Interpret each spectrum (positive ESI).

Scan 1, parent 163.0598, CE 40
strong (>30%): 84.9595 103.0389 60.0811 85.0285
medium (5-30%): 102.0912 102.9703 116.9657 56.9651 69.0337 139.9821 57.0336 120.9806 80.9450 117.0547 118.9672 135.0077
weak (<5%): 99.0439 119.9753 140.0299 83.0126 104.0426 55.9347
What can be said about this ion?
Neutral losses: C2H4O2 to 103.0389. Tentative composition C6H11O5+. The spectrum may be mixed. Retention time: 65 s.

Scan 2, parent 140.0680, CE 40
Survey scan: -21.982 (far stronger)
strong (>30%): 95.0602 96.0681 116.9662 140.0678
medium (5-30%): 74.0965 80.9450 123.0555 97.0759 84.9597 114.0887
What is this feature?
Composition C5H11NNaO2+; not identified further. Another ion of the same compound would help confirm this. Some main peaks are unassigned, so the spectrum may be mixed. Retention time: 66 s.

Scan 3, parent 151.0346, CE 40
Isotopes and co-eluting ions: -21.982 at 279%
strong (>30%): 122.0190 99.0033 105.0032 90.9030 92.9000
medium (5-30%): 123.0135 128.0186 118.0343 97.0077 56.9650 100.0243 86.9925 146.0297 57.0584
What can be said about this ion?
Probably not a sample metabolite as such: magnesium adduct ion, MgC5H7N2O2+. (p = 0.52). Retention time: 66 s.

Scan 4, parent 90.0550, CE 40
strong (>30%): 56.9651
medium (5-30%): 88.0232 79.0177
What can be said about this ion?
Tentative composition C3H8NO2+. Some main peaks are unassigned, so the spectrum may be mixed. The spectrum may be mixed. Retention time: 66 s.

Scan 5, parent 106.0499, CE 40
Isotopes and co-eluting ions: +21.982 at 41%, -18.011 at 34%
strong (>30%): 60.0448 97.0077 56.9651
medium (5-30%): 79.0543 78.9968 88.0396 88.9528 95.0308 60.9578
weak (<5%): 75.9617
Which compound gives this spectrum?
Neutral losses: CH2O2 to 60.0448. Composition C3H8NO3+; not identified further. A better scan would help confirm this. Some main peaks are unassigned, so the spectrum may be mixed. Retention time: 66 s.

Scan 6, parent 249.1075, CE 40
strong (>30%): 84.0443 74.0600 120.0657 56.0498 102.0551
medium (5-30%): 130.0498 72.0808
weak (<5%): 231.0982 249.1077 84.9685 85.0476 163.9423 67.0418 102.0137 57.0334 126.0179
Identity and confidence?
Neutral losses: C5H7NO3 to 120.0657. [M+H]+ of C9H16N2O6, probably gamma-glutamylthreonine, CC(O)C(NC(=O)CCC(N)C(=O)O)C(=O)O. Class: Carboxylic acids and derivatives. (p = 0.76). Retention time: 67 s.
Chance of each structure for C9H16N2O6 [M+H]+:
  gamma-glutamylthreonine, CC(O)C(NC(=O)CCC(N)C(=O)O)C(=O)O 0.76
  other 0.24

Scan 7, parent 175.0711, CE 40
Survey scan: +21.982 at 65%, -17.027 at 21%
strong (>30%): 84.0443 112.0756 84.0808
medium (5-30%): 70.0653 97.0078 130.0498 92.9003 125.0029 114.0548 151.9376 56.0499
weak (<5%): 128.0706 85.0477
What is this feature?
Neutral losses: CH3NO to 130.0498. Tentative composition C6H11N2O4+. (p = 0.60). Retention time: 67 s.

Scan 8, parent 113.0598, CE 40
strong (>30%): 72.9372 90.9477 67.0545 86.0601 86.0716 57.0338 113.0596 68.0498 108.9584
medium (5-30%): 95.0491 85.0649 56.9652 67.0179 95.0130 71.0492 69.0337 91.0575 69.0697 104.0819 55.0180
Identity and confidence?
Neutral losses: H2O to 95.0491, CO to 85.0649, CH2O2 to 67.0545, C2H6O to 67.0179. Tentative composition C6H9O2+. Retention time: 67 s.

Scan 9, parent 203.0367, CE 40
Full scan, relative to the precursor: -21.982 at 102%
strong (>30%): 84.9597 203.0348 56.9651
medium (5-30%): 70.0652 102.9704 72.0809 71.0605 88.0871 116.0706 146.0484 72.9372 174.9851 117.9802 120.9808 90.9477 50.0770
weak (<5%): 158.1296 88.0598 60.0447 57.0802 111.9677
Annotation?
No formula scored well. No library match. Retention time: 68 s.

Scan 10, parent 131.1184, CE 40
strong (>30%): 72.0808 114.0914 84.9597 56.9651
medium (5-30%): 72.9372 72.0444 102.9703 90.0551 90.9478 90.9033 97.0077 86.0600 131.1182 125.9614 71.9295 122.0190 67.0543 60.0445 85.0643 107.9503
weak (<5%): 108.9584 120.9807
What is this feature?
Neutral losses: NH3 to 114.0914, C2H7N to 86.0600, C3H9N to 72.0444. No formula scored well. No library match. Retention time: 68 s.

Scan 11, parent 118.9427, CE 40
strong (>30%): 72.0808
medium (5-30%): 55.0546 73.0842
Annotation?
Probably not a sample metabolite as such: iron adduct ion, FeCH3O3+. A better scan would help confirm this. (p = 0.95) The spectrum may be mixed. Retention time: 68 s.

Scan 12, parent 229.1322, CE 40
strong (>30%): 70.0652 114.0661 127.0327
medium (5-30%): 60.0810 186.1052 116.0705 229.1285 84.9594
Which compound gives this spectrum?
No formula scored well. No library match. Retention time: 68 s.

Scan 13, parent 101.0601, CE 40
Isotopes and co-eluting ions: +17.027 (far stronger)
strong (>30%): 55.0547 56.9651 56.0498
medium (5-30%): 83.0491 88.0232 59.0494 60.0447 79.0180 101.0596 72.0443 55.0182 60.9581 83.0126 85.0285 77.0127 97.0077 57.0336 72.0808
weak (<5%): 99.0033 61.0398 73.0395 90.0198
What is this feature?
Neutral losses: H2O to 83.0491, C2H2O to 59.0494, CH2O2 to 55.0547, C2H6O to 55.0182. No formula scored well. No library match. Retention time: 68 s.

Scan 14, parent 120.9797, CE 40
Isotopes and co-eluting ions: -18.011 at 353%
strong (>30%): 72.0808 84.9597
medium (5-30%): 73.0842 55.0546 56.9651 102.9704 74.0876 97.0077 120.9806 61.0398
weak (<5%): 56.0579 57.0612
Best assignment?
Neutral losses: H2O to 102.9704, 2 H2O to 84.9597. No formula scored well. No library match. Retention time: 69 s.

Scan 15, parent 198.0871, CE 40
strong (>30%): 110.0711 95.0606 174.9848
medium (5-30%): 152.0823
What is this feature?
Neutral losses: CH2O2 to 152.0823. [M+H]+ of C8H11N3O3, probably N-Acetylhistidine, CC(=O)NC(Cc1cnc[nH]1)C(=O)O. Class: Carboxylic acids and derivatives. (p = 0.71). Retention time: 69 s.
Chance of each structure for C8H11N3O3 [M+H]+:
  N-Acetylhistidine, CC(=O)NC(Cc1cnc[nH]1)C(=O)O 0.71
  2-acetamido-3-(1H-imidazol-2-yl)propanoic acid, CC(=O)NC(Cc1ncc[nH]1)C(=O)O (in silico) 0.04
  other 0.25

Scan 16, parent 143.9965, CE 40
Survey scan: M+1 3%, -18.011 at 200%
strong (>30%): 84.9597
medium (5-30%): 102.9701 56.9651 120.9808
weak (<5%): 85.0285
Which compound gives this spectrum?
Probably not a sample metabolite as such: calcium adduct ion, CaC4H5N2Na+. (p = 0.80). Retention time: 70 s.

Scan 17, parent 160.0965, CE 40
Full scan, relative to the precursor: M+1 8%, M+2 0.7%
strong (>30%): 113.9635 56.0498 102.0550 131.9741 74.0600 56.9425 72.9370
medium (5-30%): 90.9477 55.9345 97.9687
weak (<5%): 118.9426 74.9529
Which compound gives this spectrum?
Composition C7H14NO3+; not identified further. Some main peaks are unassigned, so the spectrum may be mixed. Retention time: 71 s.

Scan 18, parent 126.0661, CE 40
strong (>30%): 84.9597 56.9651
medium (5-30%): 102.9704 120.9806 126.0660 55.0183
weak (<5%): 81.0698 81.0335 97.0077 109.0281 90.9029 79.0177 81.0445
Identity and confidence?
Tentative composition C5H8N3O+. Some main peaks are unassigned, so the spectrum may be mixed. The spectrum may be mixed. Retention time: 72 s.

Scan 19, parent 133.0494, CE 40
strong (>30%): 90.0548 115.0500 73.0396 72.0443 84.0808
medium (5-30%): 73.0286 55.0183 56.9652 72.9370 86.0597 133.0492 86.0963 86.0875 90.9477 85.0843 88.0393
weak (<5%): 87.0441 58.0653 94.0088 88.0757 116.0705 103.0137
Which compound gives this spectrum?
No formula scored well. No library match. The spectrum may be mixed. Retention time: 72 s.

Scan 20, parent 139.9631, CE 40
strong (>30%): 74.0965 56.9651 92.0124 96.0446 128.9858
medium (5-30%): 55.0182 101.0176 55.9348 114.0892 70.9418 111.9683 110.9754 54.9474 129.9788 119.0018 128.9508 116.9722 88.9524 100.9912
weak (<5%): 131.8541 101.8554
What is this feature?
Likely inorganic or metal-containing ion. A better scan would help confirm this. (p = 0.78) The spectrum may be mixed. Retention time: 72 s.

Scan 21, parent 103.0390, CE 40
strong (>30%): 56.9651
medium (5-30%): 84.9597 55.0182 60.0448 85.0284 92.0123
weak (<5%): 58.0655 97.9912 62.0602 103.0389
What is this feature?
Composition C4H7O3+; not identified further. Another ion of the same compound would help confirm this. Some main peaks are unassigned, so the spectrum may be mixed. The spectrum may be mixed. Retention time: 72 s.

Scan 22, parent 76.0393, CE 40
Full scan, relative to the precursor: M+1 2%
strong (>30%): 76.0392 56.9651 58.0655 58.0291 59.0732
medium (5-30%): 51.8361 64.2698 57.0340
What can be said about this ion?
Neutral losses: H2O to 58.0291. Composition C2H6NO2+; not identified further. Some main peaks are unassigned, so the spectrum may be mixed. Retention time: 73 s.

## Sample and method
Organism or sample type: Canis lupus familiaris
MS platform: Thermo Q Exactive Orbitrap
Sample: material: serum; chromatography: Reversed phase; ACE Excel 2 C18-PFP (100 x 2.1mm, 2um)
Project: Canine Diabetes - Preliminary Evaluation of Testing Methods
